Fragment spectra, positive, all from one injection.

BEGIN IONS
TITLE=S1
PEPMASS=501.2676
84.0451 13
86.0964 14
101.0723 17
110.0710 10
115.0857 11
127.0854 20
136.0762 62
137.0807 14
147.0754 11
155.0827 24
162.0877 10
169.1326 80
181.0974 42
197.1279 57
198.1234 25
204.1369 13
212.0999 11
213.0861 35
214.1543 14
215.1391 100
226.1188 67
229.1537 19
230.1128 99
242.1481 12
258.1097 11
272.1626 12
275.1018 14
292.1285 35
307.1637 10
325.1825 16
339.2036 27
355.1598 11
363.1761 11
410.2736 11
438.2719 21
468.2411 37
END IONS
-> Best ion formula, uncertain: C21H37N6O8+. This spectrum alone may not be enough to confirm it. Confidence 0.58. RT = 278 s.
Fragment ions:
410.2736 = C20H36N5O4+
363.1761 = C15H27N2O8+
325.1825 = C10H25N6O6+
258.1097 = C10H16N3O5+
229.1537 = C11H21N2O3+
226.1188 = C10H16N3O3+
215.1391 = C10H19N2O3+
198.1234 = C9H16N3O2+
181.0974 = C9H13N2O2+
162.0877 = C5H12N3O3+
155.0827 = C7H11N2O2+
136.0762 = C8H10NO+
110.0710 = C5H8N3+
101.0723 = C4H9N2O+
86.0964 = C5H12N+
84.0451 = C4H6NO+

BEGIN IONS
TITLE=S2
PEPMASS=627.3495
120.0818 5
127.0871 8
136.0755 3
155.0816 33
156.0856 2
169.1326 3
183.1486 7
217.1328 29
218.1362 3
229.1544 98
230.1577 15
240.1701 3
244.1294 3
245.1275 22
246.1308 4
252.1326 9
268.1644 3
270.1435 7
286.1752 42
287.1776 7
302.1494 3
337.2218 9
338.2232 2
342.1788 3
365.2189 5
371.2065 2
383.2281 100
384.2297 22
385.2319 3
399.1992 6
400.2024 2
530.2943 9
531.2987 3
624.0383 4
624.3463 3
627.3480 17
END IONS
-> [M+H]+ of C32H46N6O7; probably Isoleucine, L-prolyl-phenylalanyl-prolylglycyl-prolyl-, CCC(C)C(NC(=O)C1CCCN1C(=O)CNC(=O)C1CCCN1C(=O)C(Cc1ccccc1)NC(=O)C1CCCN1)C(=O)O or a near isomer. Likely class: Polypeptides. Confidence 0.71. RT = 279 s.
Fragment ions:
530.2943 = C27H40N5O6+
399.1992 = C16H27N6O6+
229.1544 = C11H21N2O3+
155.0816 = C7H11N2O2+
127.0871 = C6H11N2O+
120.0818 = C8H10N+
Chance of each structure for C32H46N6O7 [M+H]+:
Isoleucine, L-prolyl-phenylalanyl-prolylglycyl-prolyl-, CCC(C)C(NC(=O)C1CCCN1C(=O)CNC(=O)C1CCCN1C(=O)C(Cc1ccccc1)NC(=O)C1CCCN1)C(=O)O, p=0.71
CC(C)CC(NC(=O)C1CCCN1C(=O)CNC(=O)C1CCCN1C(=O)C(Cc1ccccc1)NC(=O)C1CCCN1)C(=O)O (in silico), p=0.03
not listed, p=0.26

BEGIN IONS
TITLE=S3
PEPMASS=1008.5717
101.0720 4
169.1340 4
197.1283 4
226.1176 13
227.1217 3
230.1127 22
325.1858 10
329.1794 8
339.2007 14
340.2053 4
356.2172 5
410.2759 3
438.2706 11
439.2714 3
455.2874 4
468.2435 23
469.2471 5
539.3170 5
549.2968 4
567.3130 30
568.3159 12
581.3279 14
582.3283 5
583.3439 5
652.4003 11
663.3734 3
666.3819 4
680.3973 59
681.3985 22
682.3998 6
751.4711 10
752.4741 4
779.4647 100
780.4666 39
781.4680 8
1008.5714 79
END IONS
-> Tentatively CCC(C)C(NC(=O)C(CCC(=O)O)NC(=O)C(CC(C)C)NC(=O)C(CCC(N)=O)NC(=O)C1CCCN1C(=O)C(N)C(C)C)C(=O)NC(C(=O)N1CCCC1C(=O)NC(CC(N)=O)C(=O)O)C(C)C or a related isomer (C46H77N11O14, [M+H]+). Confidence 0.63. RT = 280 s.
Fragment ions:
1008.5714 = precursor
101.0720 = C4H9N2O+
Chance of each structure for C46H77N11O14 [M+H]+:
CCC(C)C(NC(=O)C(CCC(=O)O)NC(=O)C(CC(C)C)NC(=O)C(CCC(N)=O)NC(=O)C1CCCN1C(=O)C(N)C(C)C)C(=O)NC(C(=O)N1CCCC1C(=O)NC(CC(N)=O)C(=O)O)C(C)C, p=0.63
not listed, p=0.37

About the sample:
Organism or sample type: Staphylococcus aureus
Instrument: maxis
Preparation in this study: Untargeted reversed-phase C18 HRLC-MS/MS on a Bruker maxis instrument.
Study design: Untargeted metabolomics of two growth media, cation-adjusted Mueller-Hinton broth and RPMI, each with or without Staphylococcus aureus. The design compares culture against medium-only controls in each medium.
Run details: medium: RPMI
Dataset: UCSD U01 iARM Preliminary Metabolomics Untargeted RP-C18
Tags: UCSD U01
